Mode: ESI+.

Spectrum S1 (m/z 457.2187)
TOP (60-100%): 373.1763 [C20H25N2O5+ (CH8O4 lost)]. HIGH (25-60%): 421.1975 [C21H29N2O7+ (2 H2O lost)] 164.1071 [C10H14NO+] 86.0966 [C5H12N+]. MID (5-25%): 230.1387 [C11H20NO4+] 403.1871 [C21H27N2O6+ (3 H2O lost)] 260.0920 96.0445 [C5H6NO+] 439.2070 [C21H31N2O8+ (H2O lost)] 196.1333 [C11H18NO2+] 295.1656 [C15H23N2O4+] 194.1181 [C11H16NO2+] 212.1283 [C11H18NO3+] 136.0755 [C8H10NO+]. LOW (0-5%): 308.1122 [C15H18NO6+] 182.0815 [C9H12NO3+].
Call: Likely formula C21H32N2O9 ([M+H]+, ion C21H33N2O9+). (p = 0.81). Observed at 4.6 min.

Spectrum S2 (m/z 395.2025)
TOP (60-100%): 128.1071 [C7H14NO+] 275.1601 [C12H23N2O5+]. HIGH (25-60%): 86.0966 [C5H12N+]. MID (5-25%): 233.1500 [C10H21N2O4+] 257.1497 [C12H21N2O4+] 311.1582 116.0707 [C5H10NO2+] 229.1551 [C11H21N2O3+] 132.1019 [C6H14NO2+] 98.0602 [C5H8NO+] 230.1392 [C11H20NO4+] 162.0763 [C6H12NO4+]. LOW (0-5%): 211.1439 [C11H19N2O2+] 164.1071 [C10H14NO+] 85.0286 [C4H5O2+].
Call: Best ion formula, uncertain: C16H31N2O9+. (p = 0.64). Observed at 4.6 min.

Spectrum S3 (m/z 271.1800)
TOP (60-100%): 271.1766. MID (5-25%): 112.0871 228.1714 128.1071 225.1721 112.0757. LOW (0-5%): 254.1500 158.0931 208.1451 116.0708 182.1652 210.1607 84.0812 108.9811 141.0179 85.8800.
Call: Fragments with one fitting formula: 84.0812 C5H10N+. Observed at 4.6 min.

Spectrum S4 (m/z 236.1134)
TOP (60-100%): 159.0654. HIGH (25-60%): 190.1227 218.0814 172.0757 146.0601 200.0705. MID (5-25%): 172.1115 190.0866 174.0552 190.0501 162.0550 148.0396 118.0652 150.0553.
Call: Best ion formula, uncertain: C9H18NO6+. This spectrum alone may not be enough to confirm it. Observed at 4.7 min.

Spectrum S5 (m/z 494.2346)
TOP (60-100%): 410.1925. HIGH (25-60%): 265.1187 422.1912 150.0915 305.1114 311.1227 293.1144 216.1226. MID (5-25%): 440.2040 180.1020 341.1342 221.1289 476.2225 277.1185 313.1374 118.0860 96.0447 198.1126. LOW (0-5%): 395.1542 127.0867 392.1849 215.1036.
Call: Mass differences fit 3 H2O to 440.2040. Fragments with one fitting formula: 118.0860 C5H12NO2+. Observed at 4.7 min.

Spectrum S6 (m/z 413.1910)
TOP (60-100%): 413.1908 [precursor]. MID (5-25%): 251.1370 [C11H20N2NaO3+] 293.1466 [C13H22N2NaO4+] 377.1686 270.1319 138.0529 [C5H9NNaO2+] 316.1364 [C12H23NNaO7+ (C5H7NO lost)] 196.0949 [C8H15NNaO3+]. LOW (0-5%): 236.1272 154.0840 [C6H13NNaO2+] 254.1131 298.1274 192.0644 254.7823 176.8104 323.1353 280.1148 [C12H19NNaO5+] 256.1729 307.3317 225.7829 97.8711.
Call: Best ion formula, uncertain: C17H30N2NaO8+. (p = 0.56). Observed at 4.7 min.

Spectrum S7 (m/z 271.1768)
TOP (60-100%): 271.1770 [precursor]. HIGH (25-60%): 112.0758 [C6H10NO+]. MID (5-25%): 131.0491 [C9H7O+] 112.0871 [C5H10N3+] 228.1713 [C11H22N3O2+ (HNCO lost)] 128.1071 [C7H14NO+] 123.0553 [C6H7N2O+] 103.0543 [C8H7+] 116.0711 [C5H10NO2+] 254.1506 [C12H20N3O3+ (NH3 lost)]. LOW (0-5%): 174.1134 [C8H16NO3+ (C4H7N3 lost)] 182.1658 [C10H20N3+ (C2H3NO3 lost)] 225.1724 [C11H21N4O+ (CH2O2 lost)] 107.0494 [C7H7O+] 207.0847 158.0928 [C6H12N3O2+] 84.0811 [C5H10N+] 208.1448 [C11H18N3O+ (CH5NO2 lost)] 86.0969 [C5H12N+] 97.0768 [C5H9N2+] 129.1137 [C5H13N4+] 149.0602 [C9H9O2+].
Call: Best ion formula, uncertain: C12H23N4O3+. (p = 0.79). Observed at 4.7 min.

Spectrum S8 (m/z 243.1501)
TOP (60-100%): 121.0649 [C8H9O+]. MID (5-25%): 123.0917 [C7H11N2+] 243.1497 [precursor]. LOW (0-5%): 93.0699 [C7H9+].
Call: Likely formula C15H18N2O ([M+H]+, ion C15H19N2O+). (p = 0.72). Observed at 4.8 min.

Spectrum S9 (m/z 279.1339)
TOP (60-100%): 229.0975 [C13H13N2O2+ (CH6O2 lost)]. HIGH (25-60%): 156.0810 [C11H10N+] 183.0918 [C12H11N2+ (C2H8O4 lost)] 188.0706 [C11H10NO2+ (C3H9NO2 lost)]. MID (5-25%): 168.0809 [C12H10N+] 146.0603 [C9H8NO+] 149.0234 [C8H5O3+] 144.0809 [C10H10N+] 279.1335 [precursor]. LOW (0-5%): 80.9483.
Call: Best ion formula, uncertain: C14H19N2O4+. (p = 0.51). Observed at 4.8 min.

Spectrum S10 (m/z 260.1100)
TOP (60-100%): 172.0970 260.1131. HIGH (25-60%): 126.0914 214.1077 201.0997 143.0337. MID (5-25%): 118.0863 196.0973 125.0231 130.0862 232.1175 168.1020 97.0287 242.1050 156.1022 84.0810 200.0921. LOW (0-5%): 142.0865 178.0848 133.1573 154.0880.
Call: Fragments with one fitting formula: 118.0863 C5H12NO2+, 84.0810 C5H10N+. Observed at 4.8 min.

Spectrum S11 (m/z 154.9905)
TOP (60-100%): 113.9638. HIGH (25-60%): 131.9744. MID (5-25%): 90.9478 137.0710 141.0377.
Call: Likely inorganic or metal-containing ion. (p = 0.80). Observed at 4.9 min.

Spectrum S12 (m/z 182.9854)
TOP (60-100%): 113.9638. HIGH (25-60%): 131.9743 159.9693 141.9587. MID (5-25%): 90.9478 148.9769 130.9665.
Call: Likely inorganic or metal-containing ion. (p = 0.80). Observed at 4.9 min.

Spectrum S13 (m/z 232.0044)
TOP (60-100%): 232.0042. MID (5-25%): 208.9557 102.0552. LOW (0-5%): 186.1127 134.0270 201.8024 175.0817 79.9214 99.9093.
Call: Mass differences fit H3PO4 to 134.0270. Observed at 4.9 min.

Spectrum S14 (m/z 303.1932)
TOP (60-100%): 128.1071 [C7H14NO+] 142.1229 [C8H16NO+] 271.1650 [C13H23N2O4+ (CH4O lost)]. HIGH (25-60%): 126.0914 [C7H12NO+] 116.0705 [C5H10NO2+] 112.0758 [C6H10NO+] 285.1812 [C14H25N2O4+ (H2O lost)]. MID (5-25%): 105.0699 [C8H9+] 144.1025 [C7H14NO2+] 84.0809 [C5H10N+] 172.0971 [C8H14NO3+].
Call: Likely formula C14H26N2O5 ([M+H]+, ion C14H27N2O5+). (p = 0.74). Observed at 4.9 min.

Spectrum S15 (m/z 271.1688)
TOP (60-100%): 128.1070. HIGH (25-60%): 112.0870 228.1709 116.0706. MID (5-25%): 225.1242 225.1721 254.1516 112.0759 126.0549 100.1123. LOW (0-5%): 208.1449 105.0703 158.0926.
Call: Fragments with one fitting formula: 100.1123 C6H14N+. Observed at 4.9 min.

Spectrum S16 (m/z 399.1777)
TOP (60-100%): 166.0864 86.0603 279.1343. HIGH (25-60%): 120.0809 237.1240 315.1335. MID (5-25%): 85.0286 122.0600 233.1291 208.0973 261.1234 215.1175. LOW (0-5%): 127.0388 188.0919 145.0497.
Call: Mass differences fit C6H10O5 to 237.1240. Fragments with one fitting formula: 120.0809 C8H10N+, 86.0603 C4H8NO+, 85.0286 C4H5O2+. Often a marker: 120.0809 (phenylalanine immonium); isomers are possible. Ranked ion formulas (unconfirmed): C18H27N2O8+, score 0.17. Observed at 5.0 min.

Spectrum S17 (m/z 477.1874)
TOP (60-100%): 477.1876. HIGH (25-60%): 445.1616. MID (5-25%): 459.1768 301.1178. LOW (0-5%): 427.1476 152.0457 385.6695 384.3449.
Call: Mass differences fit H2O to 459.1768, CH4O to 445.1616. Ranked ion formulas (unconfirmed): C23H29N2O9+, score 0.57. Top candidate: [M+H]+ of C23H28N2O9. Assuming C23H29N2O9+: main product ions: 459.1768 C23H27N2O8+, 445.1616 C22H25N2O8+, 427.1476 C22H23N2O7+, 301.1178 C16H17N2O4+. Observed at 5.0 min.

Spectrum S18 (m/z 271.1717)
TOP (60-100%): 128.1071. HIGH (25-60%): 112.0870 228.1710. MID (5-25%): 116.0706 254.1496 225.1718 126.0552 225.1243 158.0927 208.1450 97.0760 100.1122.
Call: Unknown. Observed at 5.0 min.

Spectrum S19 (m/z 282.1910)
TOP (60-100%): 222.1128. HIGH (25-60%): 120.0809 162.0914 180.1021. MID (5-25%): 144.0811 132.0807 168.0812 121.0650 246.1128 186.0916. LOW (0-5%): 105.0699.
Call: Best ion formula, uncertain: C12H28NO6+. This spectrum alone may not be enough to confirm it. Observed at 5.0 min.

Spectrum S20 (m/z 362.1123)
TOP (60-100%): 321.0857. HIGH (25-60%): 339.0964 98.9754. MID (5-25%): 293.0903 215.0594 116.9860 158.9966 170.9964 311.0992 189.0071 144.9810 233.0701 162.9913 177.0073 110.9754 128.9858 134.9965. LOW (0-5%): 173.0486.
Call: Likely metal adduct ion. (p = 0.66). Observed at 5.0 min.

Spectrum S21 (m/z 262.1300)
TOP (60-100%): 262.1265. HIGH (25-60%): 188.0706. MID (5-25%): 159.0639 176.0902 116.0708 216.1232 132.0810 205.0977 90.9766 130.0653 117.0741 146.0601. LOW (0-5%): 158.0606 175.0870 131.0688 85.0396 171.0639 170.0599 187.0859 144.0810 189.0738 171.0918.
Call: Best ion formula, uncertain: C11H20NO6+. This spectrum alone may not be enough to confirm it. Observed at 5.0 min.

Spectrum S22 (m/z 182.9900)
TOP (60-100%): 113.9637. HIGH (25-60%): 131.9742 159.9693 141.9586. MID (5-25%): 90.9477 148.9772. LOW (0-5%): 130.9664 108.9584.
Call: Likely inorganic or metal-containing ion. (p = 0.80). Observed at 5.0 min.

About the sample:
Acquired on: Q-Exactive
Preparation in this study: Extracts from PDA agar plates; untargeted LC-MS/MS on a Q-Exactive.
Sample metadata: medium: PDA agar; run type: medium control
Data set: Fusarium - Serratia Interaction
